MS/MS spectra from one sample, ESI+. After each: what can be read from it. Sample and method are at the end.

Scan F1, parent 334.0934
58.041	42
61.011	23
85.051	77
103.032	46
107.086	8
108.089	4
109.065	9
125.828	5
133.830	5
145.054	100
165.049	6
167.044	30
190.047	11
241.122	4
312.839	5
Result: By mass alone: 109.065 C7H9O+, 107.086 C8H11+. tR 3.2 min.

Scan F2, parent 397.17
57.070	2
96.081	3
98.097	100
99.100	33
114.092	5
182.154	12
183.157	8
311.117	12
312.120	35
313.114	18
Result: By mass alone: 114.092 C6H12NO+, 98.097 C6H12N+. tR 3.2 min.

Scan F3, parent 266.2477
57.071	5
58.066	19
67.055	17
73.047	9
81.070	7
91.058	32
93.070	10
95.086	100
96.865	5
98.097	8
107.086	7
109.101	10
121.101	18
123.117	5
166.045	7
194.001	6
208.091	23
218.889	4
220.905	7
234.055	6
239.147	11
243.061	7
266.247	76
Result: By mass alone: 109.101 C8H13+, 95.086 C7H11+, 93.070 C7H9+, 67.055 C5H7+, 58.066 C3H8N+. tR 3.3 min.

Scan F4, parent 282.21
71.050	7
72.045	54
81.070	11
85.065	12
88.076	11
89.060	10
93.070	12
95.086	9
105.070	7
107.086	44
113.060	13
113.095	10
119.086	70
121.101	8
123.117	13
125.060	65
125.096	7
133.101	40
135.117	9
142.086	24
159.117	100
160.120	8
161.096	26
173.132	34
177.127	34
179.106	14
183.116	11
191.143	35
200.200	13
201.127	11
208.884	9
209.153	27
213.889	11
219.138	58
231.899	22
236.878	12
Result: By mass alone: 81.070 C6H9+, 72.045 C3H6NO+. tR 3.3 min.

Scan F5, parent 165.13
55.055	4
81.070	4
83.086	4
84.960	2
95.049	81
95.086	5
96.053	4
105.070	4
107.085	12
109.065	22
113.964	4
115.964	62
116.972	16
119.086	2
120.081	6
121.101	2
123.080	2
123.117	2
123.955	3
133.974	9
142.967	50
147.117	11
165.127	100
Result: Unknown. tR 3.4 min.

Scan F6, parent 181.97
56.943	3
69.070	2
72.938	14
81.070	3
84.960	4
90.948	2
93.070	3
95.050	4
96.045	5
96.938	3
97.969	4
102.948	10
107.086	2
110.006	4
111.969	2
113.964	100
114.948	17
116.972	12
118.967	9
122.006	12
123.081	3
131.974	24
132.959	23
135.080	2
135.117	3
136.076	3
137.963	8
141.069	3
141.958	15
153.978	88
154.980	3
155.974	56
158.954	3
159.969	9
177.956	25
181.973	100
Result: Reads as inorganic or metal-containing ion. tR 3.5 min.

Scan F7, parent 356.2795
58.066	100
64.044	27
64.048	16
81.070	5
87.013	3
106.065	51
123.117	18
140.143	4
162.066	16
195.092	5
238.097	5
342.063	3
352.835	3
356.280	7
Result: By mass alone: 123.117 C9H15+, 106.065 C7H8N+. tR 3.7 min.

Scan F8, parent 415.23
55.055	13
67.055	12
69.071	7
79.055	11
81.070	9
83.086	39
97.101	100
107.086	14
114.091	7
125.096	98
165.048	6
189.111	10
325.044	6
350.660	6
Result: By mass alone: 125.096 C8H13O+, 107.086 C8H11+, 97.101 C7H13+, 83.086 C6H11+, 67.055 C5H7+. tR 3.7 min.

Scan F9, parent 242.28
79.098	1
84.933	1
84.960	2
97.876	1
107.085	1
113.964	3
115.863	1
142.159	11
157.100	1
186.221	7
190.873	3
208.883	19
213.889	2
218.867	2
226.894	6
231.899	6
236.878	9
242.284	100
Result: Unassigned. tR 3.8 min.

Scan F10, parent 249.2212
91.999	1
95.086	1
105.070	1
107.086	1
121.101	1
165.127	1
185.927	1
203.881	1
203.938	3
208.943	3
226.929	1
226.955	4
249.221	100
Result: By mass alone: 165.127 C11H17O+, 107.086 C8H11+, 105.070 C8H9+, 95.086 C7H11+. tR 3.9 min.

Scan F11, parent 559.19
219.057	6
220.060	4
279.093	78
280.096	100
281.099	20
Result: The ion at 280.096 would be the monomer if this is a proton-bound dimer. tR 4.0 min.

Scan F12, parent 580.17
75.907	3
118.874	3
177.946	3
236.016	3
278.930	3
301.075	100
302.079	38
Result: No annotation. tR 4.0 min.

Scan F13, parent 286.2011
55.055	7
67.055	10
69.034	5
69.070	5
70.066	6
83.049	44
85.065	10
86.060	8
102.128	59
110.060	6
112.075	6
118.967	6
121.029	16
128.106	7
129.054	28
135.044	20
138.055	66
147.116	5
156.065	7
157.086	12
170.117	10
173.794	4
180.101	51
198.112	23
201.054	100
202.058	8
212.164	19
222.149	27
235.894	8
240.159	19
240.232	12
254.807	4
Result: By mass alone: 157.086 C8H13O3+, 129.054 C6H9O3+, 102.128 C6H16N+, 85.065 C5H9O+, 83.049 C5H7O+. tR 4.4 min.

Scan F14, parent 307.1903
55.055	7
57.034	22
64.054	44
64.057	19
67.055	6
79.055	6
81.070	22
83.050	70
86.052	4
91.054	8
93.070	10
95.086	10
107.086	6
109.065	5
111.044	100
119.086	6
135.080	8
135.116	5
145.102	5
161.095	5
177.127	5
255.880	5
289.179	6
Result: By mass alone: 111.044 C6H7O2+, 93.070 C7H9+, 83.050 C5H7O+, 81.070 C6H9+, 57.034 C3H5O+. tR 4.5 min.

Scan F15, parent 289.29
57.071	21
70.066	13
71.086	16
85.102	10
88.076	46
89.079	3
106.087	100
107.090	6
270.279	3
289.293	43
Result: By mass alone: 88.076 C4H10NO+, 85.102 C6H13+, 71.086 C5H11+. tR 4.5 min.

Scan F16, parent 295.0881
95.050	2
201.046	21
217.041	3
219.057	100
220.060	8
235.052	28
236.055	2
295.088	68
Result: No confident match or formula. tR 4.6 min.

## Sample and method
Source: Euphorbiaceae
Acquired on: Q-Exactive Plus
Preparation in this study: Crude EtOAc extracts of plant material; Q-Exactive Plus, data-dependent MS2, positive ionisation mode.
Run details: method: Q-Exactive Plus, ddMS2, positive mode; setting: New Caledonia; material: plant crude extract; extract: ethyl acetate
Project: New Caledonian Euphorbiaceae part1
Keywords: euphorbiaceae, new-caledonia
MassIVE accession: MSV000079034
